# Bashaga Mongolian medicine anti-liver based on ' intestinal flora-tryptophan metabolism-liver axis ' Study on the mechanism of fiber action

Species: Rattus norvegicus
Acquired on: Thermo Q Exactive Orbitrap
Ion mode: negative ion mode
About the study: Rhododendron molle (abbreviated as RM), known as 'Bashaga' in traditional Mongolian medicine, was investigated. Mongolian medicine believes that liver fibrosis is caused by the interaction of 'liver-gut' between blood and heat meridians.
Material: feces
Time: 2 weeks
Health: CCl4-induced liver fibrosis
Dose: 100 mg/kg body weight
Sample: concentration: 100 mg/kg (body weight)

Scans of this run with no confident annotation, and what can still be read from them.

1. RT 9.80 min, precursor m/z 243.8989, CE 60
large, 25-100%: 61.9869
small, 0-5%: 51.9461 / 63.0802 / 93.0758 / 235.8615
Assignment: Reads as inorganic or metal-containing ion. (p = 0.65)

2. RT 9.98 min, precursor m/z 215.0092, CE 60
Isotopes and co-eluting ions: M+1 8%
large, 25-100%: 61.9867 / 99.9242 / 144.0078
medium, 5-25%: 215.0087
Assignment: Reads as inorganic or metal-containing ion. (p = 0.80)

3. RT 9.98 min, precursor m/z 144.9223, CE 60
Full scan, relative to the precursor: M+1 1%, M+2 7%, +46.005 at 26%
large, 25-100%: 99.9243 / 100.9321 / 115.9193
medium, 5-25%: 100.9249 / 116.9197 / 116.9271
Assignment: Reads as inorganic or metal-containing ion. (p = 0.80)

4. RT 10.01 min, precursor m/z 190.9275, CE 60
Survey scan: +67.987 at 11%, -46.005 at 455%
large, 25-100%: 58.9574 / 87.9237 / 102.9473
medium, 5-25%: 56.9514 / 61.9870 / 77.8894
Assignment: Reads as inorganic or metal-containing ion. (p = 0.80)

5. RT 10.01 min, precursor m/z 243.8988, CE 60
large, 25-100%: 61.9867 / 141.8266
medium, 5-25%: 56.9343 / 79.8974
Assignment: Reads as inorganic or metal-containing ion. (p = 0.65)

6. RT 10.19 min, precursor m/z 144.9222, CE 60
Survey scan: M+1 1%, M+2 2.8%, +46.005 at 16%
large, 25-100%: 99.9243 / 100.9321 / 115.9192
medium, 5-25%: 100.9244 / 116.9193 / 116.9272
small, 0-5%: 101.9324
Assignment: Reads as inorganic or metal-containing ion. (p = 0.80)

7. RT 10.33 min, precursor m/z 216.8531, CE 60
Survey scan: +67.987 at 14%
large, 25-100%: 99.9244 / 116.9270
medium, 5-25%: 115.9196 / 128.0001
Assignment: Reads as inorganic or metal-containing ion. (p = 0.65)

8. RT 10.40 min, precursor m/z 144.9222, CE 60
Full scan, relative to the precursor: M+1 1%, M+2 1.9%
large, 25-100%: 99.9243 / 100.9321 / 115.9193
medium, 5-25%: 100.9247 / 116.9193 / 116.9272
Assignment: Reads as inorganic or metal-containing ion. (p = 0.80)

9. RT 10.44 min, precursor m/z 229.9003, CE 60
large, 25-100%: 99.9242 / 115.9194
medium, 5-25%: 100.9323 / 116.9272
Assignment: Reads as inorganic or metal-containing ion. (p = 0.80)

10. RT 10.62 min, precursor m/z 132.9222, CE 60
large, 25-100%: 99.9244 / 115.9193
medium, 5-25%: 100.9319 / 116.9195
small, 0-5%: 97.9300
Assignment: Reads as inorganic or metal-containing ion. (p = 0.80)

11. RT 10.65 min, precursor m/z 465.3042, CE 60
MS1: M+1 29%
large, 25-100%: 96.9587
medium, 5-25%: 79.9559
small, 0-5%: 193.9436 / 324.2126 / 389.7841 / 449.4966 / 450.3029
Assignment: The ion is C27H45O4S-.

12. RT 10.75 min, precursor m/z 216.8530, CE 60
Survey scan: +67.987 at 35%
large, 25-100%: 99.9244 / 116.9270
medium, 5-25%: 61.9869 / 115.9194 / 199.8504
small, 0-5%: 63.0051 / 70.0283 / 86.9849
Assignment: Reads as inorganic or metal-containing ion. A better scan would help confirm this. (p = 0.78)

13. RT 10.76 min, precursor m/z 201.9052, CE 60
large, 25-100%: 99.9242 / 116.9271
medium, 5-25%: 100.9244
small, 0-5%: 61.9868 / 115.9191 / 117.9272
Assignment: Reads as inorganic or metal-containing ion. (p = 0.80)

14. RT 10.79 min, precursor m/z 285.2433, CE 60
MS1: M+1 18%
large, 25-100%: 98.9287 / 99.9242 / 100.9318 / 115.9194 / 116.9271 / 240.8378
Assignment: Ion formula probably C17H33O3-. A better scan would help confirm this. Much of the strong signal is not assigned to this ion.

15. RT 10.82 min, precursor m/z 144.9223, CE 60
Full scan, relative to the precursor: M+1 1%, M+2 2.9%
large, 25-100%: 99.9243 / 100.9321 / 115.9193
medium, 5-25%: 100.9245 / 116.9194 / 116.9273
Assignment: Reads as inorganic or metal-containing ion. (p = 0.80)
